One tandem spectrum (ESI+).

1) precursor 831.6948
184.0148 → 100 <C7H7NO3P+>; 184.9556 → 4; 385.2961 → 3; 386.2444 → 4 <C20H37NO4P+>; 446.2974 → 13; 447.3025 → 15 <C27H44O3P+>; 772.6217 → 4; 801.7656 → 12; 802.6251 → 6; 812.9892 → 4; 813.6530 → 34
ID: Likely the lipid SM 42:1;O3 (C47H95N2O7P, [M+H]+). This scan alone may not settle the call. RT = 22.7 min

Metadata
MS platform: LTQ Velos ETD
Preparation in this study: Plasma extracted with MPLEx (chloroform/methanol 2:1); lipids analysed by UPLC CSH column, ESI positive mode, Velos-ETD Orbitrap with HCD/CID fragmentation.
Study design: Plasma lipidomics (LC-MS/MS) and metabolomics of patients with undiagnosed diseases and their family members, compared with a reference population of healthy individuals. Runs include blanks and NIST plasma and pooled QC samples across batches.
Method: LC-MS/MS lipidomics, positive mode
Run type: pooled QC
Title: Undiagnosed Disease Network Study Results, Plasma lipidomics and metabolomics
